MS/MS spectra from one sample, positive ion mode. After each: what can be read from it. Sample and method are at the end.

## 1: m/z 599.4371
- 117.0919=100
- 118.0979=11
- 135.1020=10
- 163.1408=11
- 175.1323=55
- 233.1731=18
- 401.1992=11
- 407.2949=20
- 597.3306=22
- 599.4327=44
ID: Best ion formula, uncertain: C30H63O11+. RT 305 s.

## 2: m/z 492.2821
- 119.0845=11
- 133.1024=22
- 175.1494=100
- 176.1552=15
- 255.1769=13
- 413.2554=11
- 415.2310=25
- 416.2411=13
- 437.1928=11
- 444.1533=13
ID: Best ion formula, uncertain: C23H42NO10+. A better scan would help confirm this. RT 331 s.

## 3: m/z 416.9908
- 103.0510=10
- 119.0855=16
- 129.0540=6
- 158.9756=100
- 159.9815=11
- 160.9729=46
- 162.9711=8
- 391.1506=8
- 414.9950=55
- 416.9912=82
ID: Likely inorganic or metal-containing ion. (p = 0.80). RT 319 s.

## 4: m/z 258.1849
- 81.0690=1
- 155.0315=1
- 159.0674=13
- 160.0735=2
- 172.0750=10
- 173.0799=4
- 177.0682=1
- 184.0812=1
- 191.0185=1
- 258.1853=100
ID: Likely formula C17H23NO ([M+H]+, ion C17H24NO+). A better scan would help confirm this. (p = 0.91). RT 302 s.
Ranked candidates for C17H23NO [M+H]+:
- 0.29 2-n-octyl-4-hydroxyquinoline, CCCCCCCCc1cc(=O)c2ccccc2[nH]1
- 0.14 2-(5-methylheptyl)-1H-quinolin-4-one, CCC(C)CCCCc1cc(=O)c2ccccc2[nH]1
- 0.05 2-(6-methylheptyl)-1H-quinolin-4-one, CC(C)CCCCCc1cc(=O)c2ccccc2[nH]1
- 0.03 2-(4-methylheptyl)-1H-quinolin-4-one, CCCC(C)CCCc1cc(=O)c2ccccc2[nH]1
- 0.49 none of these

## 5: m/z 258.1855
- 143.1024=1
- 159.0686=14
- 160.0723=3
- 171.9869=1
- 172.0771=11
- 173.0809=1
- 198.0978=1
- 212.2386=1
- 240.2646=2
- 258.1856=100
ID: Ion formula C17H24NO+; adduct and structure open. A better scan would help confirm this. RT 301 s.

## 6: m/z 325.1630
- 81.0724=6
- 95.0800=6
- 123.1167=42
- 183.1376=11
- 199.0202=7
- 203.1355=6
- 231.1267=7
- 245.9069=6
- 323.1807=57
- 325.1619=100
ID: Best ion formula, uncertain: C15H26NaO6+. A better scan would help confirm this. RT 308 s.

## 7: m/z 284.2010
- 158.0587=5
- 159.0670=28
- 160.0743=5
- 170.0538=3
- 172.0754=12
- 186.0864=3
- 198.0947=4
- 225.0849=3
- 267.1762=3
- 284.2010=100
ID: Likely formula C19H25NO ([M+H]+, ion C19H26NO+). A better scan would help confirm this. (p = 0.77). RT 329 s.
Ranked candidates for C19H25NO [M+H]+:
- 0.09 3-methyl-2-[(E)-non-2-enyl]-1H-quinolin-4-one, CCCCCCC=CCc1[nH]c2ccccc2c(=O)c1C
- 0.03 3-methyl-2-[(E)-non-1-enyl]-1H-quinolin-4-one, CCCCCCCC=Cc1[nH]c2ccccc2c(=O)c1C
- 0.88 none of these

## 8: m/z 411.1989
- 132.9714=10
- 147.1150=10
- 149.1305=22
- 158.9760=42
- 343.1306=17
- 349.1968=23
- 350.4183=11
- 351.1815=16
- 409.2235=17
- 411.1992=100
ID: Best ion formula, uncertain: C19H32NaO8+. RT 315 s.

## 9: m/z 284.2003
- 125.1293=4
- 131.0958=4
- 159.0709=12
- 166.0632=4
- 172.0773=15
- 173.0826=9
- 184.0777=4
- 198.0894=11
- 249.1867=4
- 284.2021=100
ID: No confident formula. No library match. RT 327 s.

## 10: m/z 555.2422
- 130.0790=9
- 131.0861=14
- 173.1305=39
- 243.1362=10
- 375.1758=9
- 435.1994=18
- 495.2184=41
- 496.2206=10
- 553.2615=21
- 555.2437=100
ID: No confident formula. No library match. RT 310 s.

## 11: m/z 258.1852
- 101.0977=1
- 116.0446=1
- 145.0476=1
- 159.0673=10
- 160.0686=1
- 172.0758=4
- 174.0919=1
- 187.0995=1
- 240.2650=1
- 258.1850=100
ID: [M+H]+ of C17H23NO; best candidate, uncertain: 2-n-octyl-4-hydroxyquinoline, CCCCCCCCc1cc(=O)c2ccccc2[nH]1. Class: Quinolines and derivatives. (p = 0.59). RT 310 s.
Ranked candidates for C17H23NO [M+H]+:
- 0.59 2-n-octyl-4-hydroxyquinoline, CCCCCCCCc1cc(=O)c2ccccc2[nH]1
- 0.05 2-(6-methylheptyl)-1H-quinolin-4-one, CC(C)CCCCCc1cc(=O)c2ccccc2[nH]1
- 0.04 2-(4-methylheptyl)-1H-quinolin-4-one, CCCC(C)CCCc1cc(=O)c2ccccc2[nH]1
- 0.32 none of these

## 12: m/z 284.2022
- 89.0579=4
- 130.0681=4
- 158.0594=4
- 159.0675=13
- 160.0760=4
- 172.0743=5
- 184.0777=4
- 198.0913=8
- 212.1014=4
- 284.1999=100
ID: Small ions: 158.0594 C10H8NO+. No confident formula. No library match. RT 328 s.

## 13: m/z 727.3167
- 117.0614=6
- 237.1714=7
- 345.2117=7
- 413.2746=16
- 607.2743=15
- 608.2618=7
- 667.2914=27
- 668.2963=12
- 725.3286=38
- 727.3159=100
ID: Best ion formula, uncertain: C33H52NaO16+. Another ion of the same compound would help confirm this. RT 331 s.

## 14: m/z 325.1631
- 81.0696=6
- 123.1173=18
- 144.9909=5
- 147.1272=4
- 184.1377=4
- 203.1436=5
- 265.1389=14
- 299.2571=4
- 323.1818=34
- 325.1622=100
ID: Best ion formula, uncertain: C15H26NaO6+. A better scan would help confirm this. RT 307 s.

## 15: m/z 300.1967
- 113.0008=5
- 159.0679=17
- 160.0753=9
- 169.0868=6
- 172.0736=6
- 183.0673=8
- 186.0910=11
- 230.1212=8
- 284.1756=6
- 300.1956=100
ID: Best ion formula, uncertain: C19H26NO2+. A better scan would help confirm this. RT 326 s.

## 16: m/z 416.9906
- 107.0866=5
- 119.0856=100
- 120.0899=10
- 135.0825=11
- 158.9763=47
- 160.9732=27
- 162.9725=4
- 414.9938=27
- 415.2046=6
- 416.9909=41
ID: Likely inorganic or metal-containing ion. A better scan would help confirm this. (p = 0.78). RT 317 s.

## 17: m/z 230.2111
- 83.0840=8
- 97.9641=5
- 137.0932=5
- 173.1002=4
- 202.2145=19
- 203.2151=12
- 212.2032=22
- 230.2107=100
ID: Ion formula C13H28NO2+; adduct and structure open. A better scan would help confirm this. RT 316 s.

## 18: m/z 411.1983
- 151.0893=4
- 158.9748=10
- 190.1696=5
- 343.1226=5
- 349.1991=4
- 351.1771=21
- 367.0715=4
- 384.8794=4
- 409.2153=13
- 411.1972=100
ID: Neutral losses: C2H4O2 to 351.1771. Ion formula C19H32NaO8+; adduct and structure open. A better scan would help confirm this. RT 314 s.

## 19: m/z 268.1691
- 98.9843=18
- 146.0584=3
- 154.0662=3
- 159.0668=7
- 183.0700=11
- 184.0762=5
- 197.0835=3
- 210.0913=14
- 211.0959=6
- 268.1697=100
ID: Likely metal adduct ion. (p = 0.64). RT 315 s.

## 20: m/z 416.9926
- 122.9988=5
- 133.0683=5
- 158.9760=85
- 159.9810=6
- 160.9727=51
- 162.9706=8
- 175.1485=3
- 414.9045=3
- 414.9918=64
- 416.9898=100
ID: Likely inorganic or metal-containing ion. (p = 0.80). RT 335 s.

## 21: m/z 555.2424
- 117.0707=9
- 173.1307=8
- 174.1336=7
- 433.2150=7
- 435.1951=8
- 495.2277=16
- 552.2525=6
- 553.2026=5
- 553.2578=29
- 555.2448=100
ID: No confident formula. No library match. RT 311 s.

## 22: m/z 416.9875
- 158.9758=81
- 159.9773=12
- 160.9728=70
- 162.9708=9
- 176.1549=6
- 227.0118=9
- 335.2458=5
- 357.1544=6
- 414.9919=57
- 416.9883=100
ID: Likely inorganic or metal-containing ion. (p = 0.80). RT 326 s.

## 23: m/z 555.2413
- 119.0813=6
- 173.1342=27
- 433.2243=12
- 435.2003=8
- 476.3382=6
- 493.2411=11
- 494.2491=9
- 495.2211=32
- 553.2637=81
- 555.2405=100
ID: Best ion formula, uncertain: C25H40NaO12+. A better scan would help confirm this. RT 312 s.

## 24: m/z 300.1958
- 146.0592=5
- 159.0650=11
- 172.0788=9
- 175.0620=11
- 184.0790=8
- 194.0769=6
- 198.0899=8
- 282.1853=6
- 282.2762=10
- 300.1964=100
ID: Neutral losses: H2O to 282.1853. Peaks explained: 282.1853 C19H24NO+, 198.0899 C13H12NO+, 146.0592 C9H8NO+. Likely formula C19H25NO2 ([M+H]+, ion C19H26NO2+). RT 327 s.

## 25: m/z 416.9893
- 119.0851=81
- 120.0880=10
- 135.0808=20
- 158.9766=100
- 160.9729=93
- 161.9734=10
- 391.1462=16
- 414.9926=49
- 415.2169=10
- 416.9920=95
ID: Likely inorganic or metal-containing ion. A better scan would help confirm this. (p = 0.77). RT 316 s.

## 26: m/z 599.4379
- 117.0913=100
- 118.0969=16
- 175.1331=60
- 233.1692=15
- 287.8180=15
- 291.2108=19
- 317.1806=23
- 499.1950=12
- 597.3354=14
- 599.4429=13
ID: Likely PPG (10), CC(O)COC(C)COC(C)COC(C)COC(C)COC(C)COC(C)COC(C)COC(C)COC(C)CO or a close isomer (C30H62O11, [M+H]+). A better scan would help confirm this. (p = 0.70). RT 304 s.
Ranked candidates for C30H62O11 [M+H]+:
- 0.42 PPG (10), CC(O)COC(C)COC(C)COC(C)COC(C)COC(C)COC(C)COC(C)COC(C)COC(C)CO
- 0.14 CC(O)COC(C)COC(C)COC(C)COC(C)COCC(C)OCC(C)OCC(C)OCC(C)OCC(C)O
- 0.44 none of these

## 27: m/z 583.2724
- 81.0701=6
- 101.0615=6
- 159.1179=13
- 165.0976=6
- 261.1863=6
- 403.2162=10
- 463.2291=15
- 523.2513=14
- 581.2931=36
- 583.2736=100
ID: Neutral losses: C2H4O2 to 523.2513. Best ion formula, uncertain: C27H44NaO12+. RT 333 s.

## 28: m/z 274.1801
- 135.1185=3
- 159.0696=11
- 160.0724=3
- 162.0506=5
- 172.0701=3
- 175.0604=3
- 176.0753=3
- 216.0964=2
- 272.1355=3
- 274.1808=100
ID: Best ion formula, uncertain: C17H24NO2+. RT 303 s.

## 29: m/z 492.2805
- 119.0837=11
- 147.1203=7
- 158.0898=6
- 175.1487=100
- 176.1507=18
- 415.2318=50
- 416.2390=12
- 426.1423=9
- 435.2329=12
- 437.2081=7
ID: Likely formula C23H38O10 ([M+NH4]+, ion C23H42NO10+). A better scan would help confirm this. (p = 0.87). RT 332 s.

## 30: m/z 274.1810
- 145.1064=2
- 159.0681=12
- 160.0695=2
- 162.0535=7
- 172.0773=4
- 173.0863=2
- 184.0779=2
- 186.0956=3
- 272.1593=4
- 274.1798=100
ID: Ion formula C17H24NO2+; adduct and structure open. A better scan would help confirm this. RT 304 s.

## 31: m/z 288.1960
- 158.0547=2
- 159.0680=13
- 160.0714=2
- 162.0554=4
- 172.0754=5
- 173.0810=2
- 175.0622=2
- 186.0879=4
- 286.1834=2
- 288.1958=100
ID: Ion formula C18H26NO2+; adduct and structure open. Class: Quinolines and derivatives. A better scan would help confirm this. (p = 0.96). RT 328 s.

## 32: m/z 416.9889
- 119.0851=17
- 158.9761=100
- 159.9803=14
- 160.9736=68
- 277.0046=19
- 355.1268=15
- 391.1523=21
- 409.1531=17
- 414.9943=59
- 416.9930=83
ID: Likely inorganic or metal-containing ion. A better scan would help confirm this. (p = 0.75). RT 315 s.

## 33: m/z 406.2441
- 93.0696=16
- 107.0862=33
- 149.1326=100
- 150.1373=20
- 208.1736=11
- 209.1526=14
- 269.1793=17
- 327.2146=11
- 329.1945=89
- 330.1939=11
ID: Best ion formula, uncertain: C19H36NO8+. A better scan would help confirm this. (p = 0.79). RT 319 s.

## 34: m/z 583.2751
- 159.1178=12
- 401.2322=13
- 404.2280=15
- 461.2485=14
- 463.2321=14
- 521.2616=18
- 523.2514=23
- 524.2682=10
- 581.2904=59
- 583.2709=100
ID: Best ion formula, uncertain: C29H43O12+. A better scan would help confirm this. RT 334 s.

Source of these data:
Sample origin: Homo sapiens
Instrument: maXis
Study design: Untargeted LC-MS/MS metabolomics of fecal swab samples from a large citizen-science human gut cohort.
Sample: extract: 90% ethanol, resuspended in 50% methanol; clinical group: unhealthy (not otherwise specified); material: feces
Study: AmericanGut3K dataset
Repository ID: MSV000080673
